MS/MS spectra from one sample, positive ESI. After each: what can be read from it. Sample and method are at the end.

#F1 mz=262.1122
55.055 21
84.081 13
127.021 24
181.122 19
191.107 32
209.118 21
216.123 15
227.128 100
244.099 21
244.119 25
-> Fragments with one fitting formula: 84.081 C5H10N+, 55.055 C4H7+. No confident formula. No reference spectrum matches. The spectrum may be mixed. Elutes at 424 s.

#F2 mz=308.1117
74.946 1
77.930 1
107.865 1
195.074 1
196.107 2
260.089 3 C12H15NNaO4+ loss of CH4O2
278.111 3
308.111 100 precursor
-> Likely formula C13H19NO6 ([M+Na]+, ion C13H19NNaO6+). This ion alone may not settle the call. The spectrum may be mixed. Elutes at 428 s.

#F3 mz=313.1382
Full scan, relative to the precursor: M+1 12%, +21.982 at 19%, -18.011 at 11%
55.055 31 C4H7+
192.102 16 C11H14NO2+
235.108 23 C12H15N2O3+ loss of C2H6O3
236.092 100 C12H14NO4+ loss of C2H7NO2
250.108 15 C13H16NO4+ loss of CH5NO2
253.118 50 C12H17N2O4+ loss of C2H4O2
260.092 52 C14H14NO4+ loss of 2 H2O + NH3
277.119 15 C14H17N2O4+ loss of 2 H2O
278.102 85 C14H16NO5+ loss of H2O + NH3
313.139 56 precursor
-> Likely formula C14H20N2O6 ([M+H]+, ion C14H21N2O6+). Elutes at 431 s.

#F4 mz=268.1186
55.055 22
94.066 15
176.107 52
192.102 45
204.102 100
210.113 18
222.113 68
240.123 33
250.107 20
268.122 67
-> Losses from the precursor: CO to 240.123, CH2O2 to 222.113, CH2O2 + H2O to 204.102. Ranked ion formulas (unconfirmed): C13H18NO5+ 0.96. If right, neutral C13H17NO5, [M+H]+. Under C13H18NO5+: main product ions: 250.107 C13H16NO4+, 240.123 C12H18NO4+, 222.113 C12H16NO3+, 210.113 C11H16NO3+, 204.102 C12H14NO2+, 192.102 C11H14NO2+, 176.107 C11H14NO+, 94.066 C6H8N+, 55.055 C4H7+. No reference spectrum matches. The spectrum may be mixed. Elutes at 433 s.

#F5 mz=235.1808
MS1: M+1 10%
58.066 7 C3H8N+
86.097 100 C5H12N+
217.126 4
235.181 51 precursor
-> Likely formula C14H22N2O ([M+H]+, ion C14H23N2O+). Elutes at 440 s.
Ranked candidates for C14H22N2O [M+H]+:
  2-(diethylamino)-N-(2-phenylethyl)acetamide, CCN(CC)CC(=O)NCCc1ccccc1 (10%)
  other (90%)

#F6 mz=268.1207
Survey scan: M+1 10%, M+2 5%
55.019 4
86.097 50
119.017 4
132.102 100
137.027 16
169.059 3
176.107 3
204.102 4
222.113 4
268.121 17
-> Fragments with one fitting formula: 86.097 C5H12N+. Ranked ion formulas (unconfirmed): C10H22NO5S+ 0.34; C12H19N3O2P+ 0.17. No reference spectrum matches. Elutes at 447 s.

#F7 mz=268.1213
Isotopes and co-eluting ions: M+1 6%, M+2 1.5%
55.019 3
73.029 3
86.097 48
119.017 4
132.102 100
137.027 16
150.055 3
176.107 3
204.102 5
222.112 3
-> Ranked ion formulas (unconfirmed): C10H22NO5S+ 0.60; C12H19N3O2P+ 0.23. If right, neutral C10H21NO5S, [M+H]+. Under C10H22NO5S+: peaks explained: 137.027 C4H9O3S+, 132.102 C6H14NO2+, 86.097 C5H12N+. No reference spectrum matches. Elutes at 448 s.

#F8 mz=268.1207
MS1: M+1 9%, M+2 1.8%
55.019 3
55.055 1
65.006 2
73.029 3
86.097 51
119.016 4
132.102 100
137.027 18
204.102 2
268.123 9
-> Ranked ion formulas (unconfirmed): C10H22NO5S+ 0.63. If right, neutral C10H21NO5S, [M+H]+. Under C10H22NO5S+: main product ions: 137.027 C4H9O3S+, 132.102 C6H14NO2+, 86.097 C5H12N+. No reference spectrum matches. Elutes at 451 s.

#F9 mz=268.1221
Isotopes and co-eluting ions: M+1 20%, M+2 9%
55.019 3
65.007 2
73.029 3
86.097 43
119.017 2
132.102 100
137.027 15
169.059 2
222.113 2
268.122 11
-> Fragments with one fitting formula: 86.097 C5H12N+. Ranked ion formulas (unconfirmed): C10H22NO5S+ 0.33. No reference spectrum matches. Elutes at 456 s.

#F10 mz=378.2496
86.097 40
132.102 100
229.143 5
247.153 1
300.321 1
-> Fragments with one fitting formula: 86.097 C5H12N+. Ranked ion formulas (unconfirmed): C18H36NO7+ 0.77. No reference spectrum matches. The spectrum may be mixed. Elutes at 461 s.

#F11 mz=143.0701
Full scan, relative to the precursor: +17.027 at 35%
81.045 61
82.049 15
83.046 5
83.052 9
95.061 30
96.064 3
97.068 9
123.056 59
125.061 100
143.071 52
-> Ion formula probably C7H11O3+. The call may need more than this one scan. Some main peaks are unassigned, so the spectrum may be mixed. Elutes at 464 s.

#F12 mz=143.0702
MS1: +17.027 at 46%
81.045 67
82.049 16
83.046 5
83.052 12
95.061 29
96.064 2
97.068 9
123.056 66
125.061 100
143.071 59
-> Fragments with one fitting formula: 95.061 C5H7N2+, 81.045 C4H5N2+. No confident formula. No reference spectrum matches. Elutes at 473 s.

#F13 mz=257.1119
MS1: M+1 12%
69.034 4 C4H5O+
81.045 18 C4H5N2+
95.061 8 C5H7N2+
123.056 12 C6H7N2O+
141.065 3 C6H9N2O2+
239.103 11 C11H15N2O4+ loss of H2O
257.113 100 precursor
-> Ion formula probably C11H17N2O5+. Elutes at 477 s.

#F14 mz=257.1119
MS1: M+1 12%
69.034 5 C4H5O+
81.045 19 C4H5N2+
95.061 8 C5H7N2+
123.055 13 C6H7N2O+
141.066 2 C6H9N2O2+
239.103 13 C11H15N2O4+ loss of H2O
257.113 100 precursor
-> Ion formula probably C11H17N2O5+. Elutes at 478 s.

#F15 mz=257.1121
69.034 5 C4H5O+
81.045 15 C4H5N2+
95.061 7 C5H7N2+
123.056 10 C6H7N2O+
141.066 2 C6H9N2O2+
239.103 13 C11H15N2O4+ loss of H2O
257.113 100 precursor
-> Ion formula probably C11H17N2O5+. The spectrum may be mixed. Elutes at 486 s.

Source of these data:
Species: Homo sapiens
Instrument: Thermo Q Exactive HF hybrid Orbitrap
Clinical group: peanut allergic
Material: feces
Sample metadata: chromatography: HILIC; SeQuant ZIC-pHILIC (150 x 2.1 mm,5um); allergic infant: Allergic 8 yrs
Dataset: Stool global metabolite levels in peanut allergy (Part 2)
